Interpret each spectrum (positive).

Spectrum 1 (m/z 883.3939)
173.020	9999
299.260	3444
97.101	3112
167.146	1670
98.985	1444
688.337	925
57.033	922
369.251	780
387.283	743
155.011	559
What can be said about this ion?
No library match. Formula: undetermined. Fragments with one fitting formula: 97.101 C7H13+, 57.033 C3H5O+. It comes off at 24.2 min.

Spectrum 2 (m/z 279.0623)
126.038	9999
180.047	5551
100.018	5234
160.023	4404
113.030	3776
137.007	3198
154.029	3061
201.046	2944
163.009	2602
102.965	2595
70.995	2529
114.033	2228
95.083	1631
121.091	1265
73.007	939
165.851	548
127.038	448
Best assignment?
Ion formula probably C13H15N2OS2+. It comes off at 24.2 min.
Fragment ions: 201.046 C11H9N2S+ (C2H6OS lost); 180.047 C9H10NOS+ (C4H5NS lost); 160.023 C9H6NS+ (C4H9NOS lost); 126.038 C6H8NS+ (C7H7NOS lost); 102.965 C3H3S2+ (C10H12N2O lost); 70.995 C3H3S+

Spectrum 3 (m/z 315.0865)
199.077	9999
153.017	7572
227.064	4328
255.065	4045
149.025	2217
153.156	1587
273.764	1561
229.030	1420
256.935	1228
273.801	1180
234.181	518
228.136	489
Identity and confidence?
[M+H]+ of C17H14O6, probably CC(=O)OC1C(=O)c2c(O)cc(O)cc2OC1c1ccccc1. It comes off at 24.3 min.
Possible structures for C17H14O6 [M+H]+ (probability): CC(=O)OC1C(=O)c2c(O)cc(O)cc2OC1c1ccccc1 (0.82); other (0.18)
Fragment ions: 255.065 C15H11O4+ (*C1C(=O)c2c(O)cc(O)cc2OC1c1ccccc1); 199.077 C13H11O2+ (C4H4O4 lost); 153.017 C7H5O4+ (C10H10O2 lost); 149.025 C8H5O3+ (C9H10O3 lost)

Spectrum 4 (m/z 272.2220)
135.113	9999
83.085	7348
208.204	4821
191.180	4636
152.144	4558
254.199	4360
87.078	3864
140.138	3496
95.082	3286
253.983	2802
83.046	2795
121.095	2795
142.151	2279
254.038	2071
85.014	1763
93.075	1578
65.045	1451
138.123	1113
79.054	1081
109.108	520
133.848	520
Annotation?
Likely formula C15H29NO3 ([M+H]+, ion C15H30NO3+). Some main peaks are unassigned, so the spectrum may be mixed. It comes off at 24.3 min.

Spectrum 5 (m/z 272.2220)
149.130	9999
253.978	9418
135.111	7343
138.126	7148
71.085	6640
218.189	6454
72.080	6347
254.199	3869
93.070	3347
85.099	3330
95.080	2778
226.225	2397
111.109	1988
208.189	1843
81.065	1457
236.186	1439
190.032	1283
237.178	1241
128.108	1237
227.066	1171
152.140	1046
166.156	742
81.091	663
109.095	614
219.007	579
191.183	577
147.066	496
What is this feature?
Ion formula probably C15H30NO3+. Some main peaks are unassigned, so the spectrum may be mixed. It comes off at 24.3 min.

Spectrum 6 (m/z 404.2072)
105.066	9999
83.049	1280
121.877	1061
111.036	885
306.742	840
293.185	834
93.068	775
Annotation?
Ion formula probably C22H30NO6+. Some main peaks are unassigned, so the spectrum may be mixed. It comes off at 24.4 min.

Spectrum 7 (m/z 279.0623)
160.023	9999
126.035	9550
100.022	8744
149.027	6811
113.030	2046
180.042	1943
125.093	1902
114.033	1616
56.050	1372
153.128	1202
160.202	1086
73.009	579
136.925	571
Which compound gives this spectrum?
Ion formula probably C13H15N2OS2+. It comes off at 24.5 min.
Fragment ions: 100.022 C4H6NS+ (C9H9NOS lost); 73.009 C3H5S+; 56.050 C3H6N+

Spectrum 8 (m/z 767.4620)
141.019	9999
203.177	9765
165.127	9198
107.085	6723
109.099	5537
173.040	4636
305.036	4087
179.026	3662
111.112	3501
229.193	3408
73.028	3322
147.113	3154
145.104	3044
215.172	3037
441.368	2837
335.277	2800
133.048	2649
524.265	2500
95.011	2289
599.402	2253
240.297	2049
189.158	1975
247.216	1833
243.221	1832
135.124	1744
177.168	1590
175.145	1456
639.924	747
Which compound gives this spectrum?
Ion formula probably C41H67O13+. It comes off at 24.6 min.
Fragment ions: 441.368 C30H49O2+; 229.193 C17H25+; 203.177 C15H23+; 165.127 C11H17O+; 141.019 C6H5O4+; 133.048 C5H9O4+; 109.099 C8H13+; 107.085 C8H11+; 73.028 C3H5O2+

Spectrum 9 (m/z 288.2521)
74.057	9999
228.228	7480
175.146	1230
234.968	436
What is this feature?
Ion formula probably C16H34NO3+. This scan alone may not settle the call. Some main peaks are unassigned, so the spectrum may be mixed. It comes off at 24.6 min.

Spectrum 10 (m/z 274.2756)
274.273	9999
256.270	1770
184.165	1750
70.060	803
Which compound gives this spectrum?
Ion formula probably C16H36NO2+. It comes off at 24.9 min.

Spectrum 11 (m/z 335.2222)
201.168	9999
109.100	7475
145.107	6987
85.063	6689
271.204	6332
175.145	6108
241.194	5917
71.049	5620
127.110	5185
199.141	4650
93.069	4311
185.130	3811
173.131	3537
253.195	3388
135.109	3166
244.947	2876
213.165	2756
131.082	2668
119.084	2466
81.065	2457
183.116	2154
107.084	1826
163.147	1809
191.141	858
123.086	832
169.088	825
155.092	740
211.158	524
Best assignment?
Likely formula C20H30O4 ([M+H]+, ion C20H31O4+). It comes off at 25.0 min.
Fragment ions: 271.204 C19H27O+ (CH2O2 + H2O lost); 253.195 C19H25+ (CH6O4 lost); 241.194 C18H25+ (C2H6O4 lost); 213.165 C16H21+ (C4H10O4 lost); 191.141 C13H19O+ (C7H12O3 lost); 185.130 C14H17+ (C6H14O4 lost); 183.116 C14H15+ (C6H16O4 lost); 173.131 C13H17+ (C7H14O4 lost); 169.088 C9H13O3+ (C11H18O lost); 163.147 C12H19+ (C8H12O4 lost); 127.110 C8H15O+; 119.084 C9H11+; 109.100 C8H13+; 107.084 C8H11+; 93.069 C7H9+; 85.063 C5H9O+; 71.049 C4H7O+

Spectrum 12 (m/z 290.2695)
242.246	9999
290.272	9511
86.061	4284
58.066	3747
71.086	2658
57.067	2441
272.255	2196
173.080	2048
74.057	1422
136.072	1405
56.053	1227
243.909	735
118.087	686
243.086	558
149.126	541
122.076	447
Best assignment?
Likely formula C16H35NO3 ([M+H]+, ion C16H36NO3+). It comes off at 25.1 min.
Fragment ions: 290.272 precursor; 242.246 C15H32NO+ (CH4O2 lost); 118.087 C5H12NO2+ (C11H24O lost); 86.061 C4H8NO+; 71.086 C5H11+; 58.066 C3H8N+

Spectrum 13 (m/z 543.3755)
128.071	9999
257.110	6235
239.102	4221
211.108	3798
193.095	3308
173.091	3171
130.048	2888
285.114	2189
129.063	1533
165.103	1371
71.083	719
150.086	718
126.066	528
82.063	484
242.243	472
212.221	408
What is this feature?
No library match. Candidate ion formulas, none certain: C27H51N4O7+, score 0.19. It comes off at 25.2 min.

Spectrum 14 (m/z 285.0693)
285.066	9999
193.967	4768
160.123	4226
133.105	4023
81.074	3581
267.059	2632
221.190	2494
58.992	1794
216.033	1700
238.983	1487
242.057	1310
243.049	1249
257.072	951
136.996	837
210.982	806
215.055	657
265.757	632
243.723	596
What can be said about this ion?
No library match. Formula: undetermined. Mass differences fit H2O to 267.059, CO to 257.072. It comes off at 25.3 min.

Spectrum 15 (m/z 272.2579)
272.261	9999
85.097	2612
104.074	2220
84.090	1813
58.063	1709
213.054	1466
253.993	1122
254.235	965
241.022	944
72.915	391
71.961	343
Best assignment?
Ion formula probably C16H34NO2+. It comes off at 25.3 min.

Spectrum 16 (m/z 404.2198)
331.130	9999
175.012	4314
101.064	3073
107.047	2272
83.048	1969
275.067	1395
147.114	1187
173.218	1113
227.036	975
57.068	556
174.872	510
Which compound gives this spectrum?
Ion formula probably C21H30N3O5+. It comes off at 25.4 min.
Fragment ions: 331.130 C17H19N2O5+ (C4H11N lost); 275.067 C13H11N2O5+ (C8H19N lost); 147.114 C6H15N2O2+; 107.047 C2H7N2O3+; 83.048 C5H7O+

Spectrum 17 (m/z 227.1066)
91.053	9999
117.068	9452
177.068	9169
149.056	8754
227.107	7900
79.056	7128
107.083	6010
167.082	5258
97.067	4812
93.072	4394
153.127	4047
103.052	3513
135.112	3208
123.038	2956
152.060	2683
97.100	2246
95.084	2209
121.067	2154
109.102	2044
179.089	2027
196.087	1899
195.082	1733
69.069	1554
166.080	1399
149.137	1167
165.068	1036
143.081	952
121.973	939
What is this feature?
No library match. Candidate ion formulas, none certain: C15H15O2+, score 0.78. Assuming C15H15O2+: fragments: 195.082 C14H11O+, 177.068 C14H9+, 165.068 C13H9+, 117.068 C9H9+, 95.084 C7H11+, 93.072 C7H9+, 91.053 C7H7+, 79.056 C6H7+, 69.069 C5H9+. It comes off at 25.4 min.

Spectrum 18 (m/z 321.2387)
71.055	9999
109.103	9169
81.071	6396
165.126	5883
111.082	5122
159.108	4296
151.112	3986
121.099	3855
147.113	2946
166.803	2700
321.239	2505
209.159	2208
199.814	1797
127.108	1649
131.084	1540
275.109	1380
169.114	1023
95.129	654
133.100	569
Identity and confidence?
Ion formula probably C20H33O3+. This scan alone may not settle the call. Some main peaks are unassigned, so the spectrum may be mixed. It comes off at 25.4 min.

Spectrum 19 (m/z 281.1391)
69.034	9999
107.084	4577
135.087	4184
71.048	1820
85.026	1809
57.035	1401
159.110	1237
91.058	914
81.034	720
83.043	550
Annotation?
Ion formula probably C15H21O5+. This scan alone may not settle the call. It comes off at 25.5 min.
Fragment ions: 107.084 C8H11+ (C7H10O5 lost); 81.034 C5H5O+; 71.048 C4H7O+; 69.034 C4H5O+; 57.035 C3H5O+

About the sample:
Source: Streptomyces sp.
Mass spectrometer: 6530A Q-TOF LC/MS
Preparation in this study: Bacterial extracts at 300 ng/uL, 2 uL injection, reverse phase C18 LC, positive electrospray ionization on an Agilent 6530A Q-TOF.
Latitude and longitude as deposited: 18.06 N, 89.48 W
Title: Mexican Actinobacterial Isolates
